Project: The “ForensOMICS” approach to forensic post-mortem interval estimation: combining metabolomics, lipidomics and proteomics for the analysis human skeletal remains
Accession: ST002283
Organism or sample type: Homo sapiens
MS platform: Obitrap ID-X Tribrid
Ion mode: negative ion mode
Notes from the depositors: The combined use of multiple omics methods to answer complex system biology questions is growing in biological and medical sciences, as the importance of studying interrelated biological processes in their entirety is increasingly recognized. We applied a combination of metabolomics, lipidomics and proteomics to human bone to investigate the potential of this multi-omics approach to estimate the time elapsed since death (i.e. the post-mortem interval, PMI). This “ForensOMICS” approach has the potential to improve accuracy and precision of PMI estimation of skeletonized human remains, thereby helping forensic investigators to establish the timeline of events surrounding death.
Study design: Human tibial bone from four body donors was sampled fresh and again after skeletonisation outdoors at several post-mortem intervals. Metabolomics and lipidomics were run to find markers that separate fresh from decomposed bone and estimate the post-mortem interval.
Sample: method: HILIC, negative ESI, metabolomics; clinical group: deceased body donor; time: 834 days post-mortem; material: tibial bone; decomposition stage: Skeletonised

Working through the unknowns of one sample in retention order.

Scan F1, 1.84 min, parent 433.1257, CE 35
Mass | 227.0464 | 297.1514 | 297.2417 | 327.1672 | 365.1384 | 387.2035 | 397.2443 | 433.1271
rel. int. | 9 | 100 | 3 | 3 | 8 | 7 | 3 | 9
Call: Tentative formulas, best first: C21H25N2O4S2- 0.18.

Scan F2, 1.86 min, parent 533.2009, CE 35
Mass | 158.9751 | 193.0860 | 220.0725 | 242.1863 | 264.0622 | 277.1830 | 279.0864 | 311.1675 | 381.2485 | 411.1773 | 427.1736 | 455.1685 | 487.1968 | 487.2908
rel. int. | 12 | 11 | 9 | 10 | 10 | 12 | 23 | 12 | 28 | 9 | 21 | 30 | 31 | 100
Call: Best ion formula, uncertain: C27H33O11-. A better scan would help confirm this. Some main peaks are unassigned, so the spectrum may be mixed.

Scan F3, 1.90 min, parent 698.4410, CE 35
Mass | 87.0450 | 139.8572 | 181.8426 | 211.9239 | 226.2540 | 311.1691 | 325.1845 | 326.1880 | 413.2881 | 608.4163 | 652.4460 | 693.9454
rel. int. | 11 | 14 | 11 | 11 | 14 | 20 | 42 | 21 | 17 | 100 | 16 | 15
ion | C4H7O2- | - | - | - | C15H32N- | - | - | - | - | - | - | -
Call: Composition C33H60N7O9-; not identified further. Class: Carboxylic acids and derivatives. A better scan would help confirm this.

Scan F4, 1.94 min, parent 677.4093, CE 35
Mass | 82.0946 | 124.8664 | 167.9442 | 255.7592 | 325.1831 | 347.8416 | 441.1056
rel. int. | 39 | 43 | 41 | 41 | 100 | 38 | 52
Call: Composition C34H61O13-; not identified further. A better scan would help confirm this. Some main peaks are unassigned, so the spectrum may be mixed.

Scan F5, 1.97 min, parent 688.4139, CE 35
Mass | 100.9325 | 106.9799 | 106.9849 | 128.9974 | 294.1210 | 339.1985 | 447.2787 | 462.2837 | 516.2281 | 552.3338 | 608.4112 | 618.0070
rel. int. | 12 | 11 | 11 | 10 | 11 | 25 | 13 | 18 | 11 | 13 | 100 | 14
ion | - | - | - | - | - | - | - | - | C21H35ClN7O6- | - | - | -
Call: Ion C32H59ClN7O7-, likely [M+Cl]- of C32H59N7O7; structure open. A better scan would help confirm this.

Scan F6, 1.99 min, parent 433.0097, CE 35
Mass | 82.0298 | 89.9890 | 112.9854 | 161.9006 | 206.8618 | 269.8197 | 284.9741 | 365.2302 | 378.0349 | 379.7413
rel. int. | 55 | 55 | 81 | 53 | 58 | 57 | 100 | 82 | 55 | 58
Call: Reads as inorganic or metal-containing ion.

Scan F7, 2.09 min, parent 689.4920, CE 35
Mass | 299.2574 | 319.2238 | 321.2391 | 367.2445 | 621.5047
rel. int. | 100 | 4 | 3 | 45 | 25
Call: Tentative formulas, best first: C41H70O6P- 0.65; C48H65O3- 0.14; C41H69O8- 0.09. Top candidate: [M-H]- of C41H71O6P.

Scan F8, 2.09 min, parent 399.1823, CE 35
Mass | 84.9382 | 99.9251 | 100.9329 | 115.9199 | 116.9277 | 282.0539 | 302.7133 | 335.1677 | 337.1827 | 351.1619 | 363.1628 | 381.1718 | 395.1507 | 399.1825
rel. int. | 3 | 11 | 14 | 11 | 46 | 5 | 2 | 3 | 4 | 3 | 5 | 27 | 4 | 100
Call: Precursor loses H2O to 381.1718, 2 H2O to 363.1628.

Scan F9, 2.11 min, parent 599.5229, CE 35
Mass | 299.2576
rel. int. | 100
ion | C18H35O3-
Call: Composition C36H71O6-; not identified further. A better scan would help confirm this.

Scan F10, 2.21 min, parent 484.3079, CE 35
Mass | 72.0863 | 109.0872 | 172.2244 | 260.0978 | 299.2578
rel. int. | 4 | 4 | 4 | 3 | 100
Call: Tentative formulas, best first: C22H46NO10- 0.10.

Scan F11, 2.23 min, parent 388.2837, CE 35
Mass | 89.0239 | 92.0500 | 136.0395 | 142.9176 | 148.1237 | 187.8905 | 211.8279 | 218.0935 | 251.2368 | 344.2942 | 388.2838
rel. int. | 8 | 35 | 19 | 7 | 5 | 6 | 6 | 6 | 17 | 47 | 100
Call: Precursor loses CO2 to 344.2942. Tentative formulas, best first: C24H38NO3- 0.79. Top candidate: [M-H]- of C24H39NO3. Assuming C24H38NO3-: assigned ions: 344.2942 C23H38NO-, 251.2368 C17H31O-, 136.0395 C7H6NO2-, 92.0500 C6H6N-, 89.0239 C3H5O3-.

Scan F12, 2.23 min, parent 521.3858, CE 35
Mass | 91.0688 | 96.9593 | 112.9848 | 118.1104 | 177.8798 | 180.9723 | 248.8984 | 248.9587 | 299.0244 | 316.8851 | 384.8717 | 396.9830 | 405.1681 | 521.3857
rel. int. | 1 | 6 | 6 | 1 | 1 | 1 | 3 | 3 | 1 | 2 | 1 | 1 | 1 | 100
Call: Best ion formula, uncertain: C31H53O6-. This ion alone may not settle the call.

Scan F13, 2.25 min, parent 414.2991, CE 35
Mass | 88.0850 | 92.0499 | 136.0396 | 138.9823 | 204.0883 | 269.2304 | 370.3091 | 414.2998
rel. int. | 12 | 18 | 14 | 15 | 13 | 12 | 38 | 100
ion | - | C6H6N- | C7H6NO2- | - | - | - | C23H41NNaO- (CO2 lost) | C24H41NNaO3- precursor
Call: Tentatively the lipid FA 18:2 amide of leucine (C24H43NO3, [M+Na-2H]-). This ion alone may not settle the call.

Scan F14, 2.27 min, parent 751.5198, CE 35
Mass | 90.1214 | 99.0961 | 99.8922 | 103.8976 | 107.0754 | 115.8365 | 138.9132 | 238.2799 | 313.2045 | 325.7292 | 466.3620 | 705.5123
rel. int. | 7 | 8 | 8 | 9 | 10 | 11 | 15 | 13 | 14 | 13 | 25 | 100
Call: Precursor loses CH2O2 to 705.5123. Tentative formulas, best first: C40H71N4O9- 0.15.

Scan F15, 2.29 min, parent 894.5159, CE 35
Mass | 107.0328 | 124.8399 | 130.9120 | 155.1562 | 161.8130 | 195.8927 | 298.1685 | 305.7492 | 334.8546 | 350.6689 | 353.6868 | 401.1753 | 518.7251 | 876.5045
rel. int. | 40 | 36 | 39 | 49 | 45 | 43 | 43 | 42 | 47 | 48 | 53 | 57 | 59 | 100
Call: Best ion formula, uncertain: C41H71F3N7O11-. This ion alone may not settle the call. Some main peaks are unassigned, so the spectrum may be mixed.

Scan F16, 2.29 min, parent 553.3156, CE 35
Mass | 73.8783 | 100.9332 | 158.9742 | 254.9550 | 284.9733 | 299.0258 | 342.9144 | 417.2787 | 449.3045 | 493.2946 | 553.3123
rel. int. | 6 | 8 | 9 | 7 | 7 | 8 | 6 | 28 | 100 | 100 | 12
ion | - | - | - | - | - | - | - | C29H37O2- | C30H41O3- | C31H41O5- (C2H4O2 lost) | C33H45O7- precursor
Call: Best ion formula, uncertain: C33H45O7-.

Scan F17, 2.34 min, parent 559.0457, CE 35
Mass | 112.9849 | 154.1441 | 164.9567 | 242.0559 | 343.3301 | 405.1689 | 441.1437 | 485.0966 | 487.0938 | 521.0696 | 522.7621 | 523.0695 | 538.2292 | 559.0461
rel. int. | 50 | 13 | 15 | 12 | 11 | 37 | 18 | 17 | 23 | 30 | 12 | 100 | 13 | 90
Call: Best ion formula, uncertain: C25H28BrCl2O5-. The selected precursor is its M+2 isotope peak.

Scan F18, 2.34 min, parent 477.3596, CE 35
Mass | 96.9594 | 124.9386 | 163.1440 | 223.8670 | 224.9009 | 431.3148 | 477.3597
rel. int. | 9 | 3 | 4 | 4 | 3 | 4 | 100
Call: Best ion formula, uncertain: C29H49O5-. This ion alone may not settle the call.

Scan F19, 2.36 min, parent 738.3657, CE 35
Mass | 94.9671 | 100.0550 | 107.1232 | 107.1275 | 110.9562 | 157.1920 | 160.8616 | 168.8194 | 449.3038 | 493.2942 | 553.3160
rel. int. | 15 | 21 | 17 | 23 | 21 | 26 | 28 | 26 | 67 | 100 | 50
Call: Tentative formulas, best first: C45H53FNO5S- 0.09.

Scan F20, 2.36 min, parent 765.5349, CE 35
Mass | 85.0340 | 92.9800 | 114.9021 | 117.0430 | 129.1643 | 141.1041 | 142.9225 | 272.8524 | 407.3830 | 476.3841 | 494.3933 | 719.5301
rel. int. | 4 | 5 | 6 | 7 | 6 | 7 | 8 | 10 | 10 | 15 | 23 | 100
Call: Precursor loses CH2O2 to 719.5301.

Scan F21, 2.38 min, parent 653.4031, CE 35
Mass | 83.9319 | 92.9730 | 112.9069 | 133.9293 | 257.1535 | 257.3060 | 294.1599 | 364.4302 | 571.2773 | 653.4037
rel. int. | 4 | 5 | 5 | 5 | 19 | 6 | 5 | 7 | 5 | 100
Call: Best ion formula, uncertain: C39H57O8-. A better scan would help confirm this.

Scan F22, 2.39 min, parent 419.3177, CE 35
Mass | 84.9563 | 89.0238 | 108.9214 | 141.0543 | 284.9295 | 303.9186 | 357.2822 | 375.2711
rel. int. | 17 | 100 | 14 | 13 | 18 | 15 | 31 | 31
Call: Best ion formula, uncertain: C24H44NaO4-. This ion alone may not settle the call.

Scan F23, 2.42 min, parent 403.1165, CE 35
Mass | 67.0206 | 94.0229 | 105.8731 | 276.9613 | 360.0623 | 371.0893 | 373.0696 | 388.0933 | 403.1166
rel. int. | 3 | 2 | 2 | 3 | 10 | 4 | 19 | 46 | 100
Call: Unknown.

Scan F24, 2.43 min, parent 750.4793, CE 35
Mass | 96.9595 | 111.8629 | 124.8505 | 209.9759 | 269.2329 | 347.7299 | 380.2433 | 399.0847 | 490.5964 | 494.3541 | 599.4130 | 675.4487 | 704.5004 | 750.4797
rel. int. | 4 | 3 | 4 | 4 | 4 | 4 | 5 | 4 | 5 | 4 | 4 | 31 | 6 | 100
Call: Precursor loses C2H5NO2 to 675.4487. Tentative formulas, best first: C38H72NO11S- 0.12.

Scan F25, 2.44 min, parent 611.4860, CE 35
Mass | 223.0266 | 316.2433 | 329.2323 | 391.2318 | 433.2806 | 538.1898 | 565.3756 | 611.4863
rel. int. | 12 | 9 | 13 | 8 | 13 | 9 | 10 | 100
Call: Best ion formula, uncertain: C36H67O7-. A better scan would help confirm this.

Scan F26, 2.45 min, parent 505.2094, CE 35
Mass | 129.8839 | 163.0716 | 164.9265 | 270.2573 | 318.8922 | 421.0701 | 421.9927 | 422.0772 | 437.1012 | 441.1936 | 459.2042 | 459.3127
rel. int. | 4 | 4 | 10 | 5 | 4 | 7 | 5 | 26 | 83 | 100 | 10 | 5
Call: Precursor loses CH2O2 + H2O to 441.1936. The spectrum may be mixed.

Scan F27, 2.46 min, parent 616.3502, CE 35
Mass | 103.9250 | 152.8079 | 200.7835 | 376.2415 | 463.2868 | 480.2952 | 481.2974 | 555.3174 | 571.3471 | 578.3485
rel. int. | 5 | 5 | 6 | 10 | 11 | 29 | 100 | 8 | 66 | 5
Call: Tentative formulas, best first: C31H54NO9S- 0.15; C34H50NO9- 0.13.

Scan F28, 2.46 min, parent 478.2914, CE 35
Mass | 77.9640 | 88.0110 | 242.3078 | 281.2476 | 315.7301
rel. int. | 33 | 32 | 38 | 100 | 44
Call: Likely the lipid LPE 18:1 (C23H46NO7P, [M-H]-).

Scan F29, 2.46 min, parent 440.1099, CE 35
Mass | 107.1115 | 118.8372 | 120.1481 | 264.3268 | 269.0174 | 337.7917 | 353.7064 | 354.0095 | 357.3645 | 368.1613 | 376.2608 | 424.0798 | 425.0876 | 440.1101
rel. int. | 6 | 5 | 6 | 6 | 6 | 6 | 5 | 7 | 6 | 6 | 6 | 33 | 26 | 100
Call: Tentative formulas, best first: C21H18N3O8- 0.15.
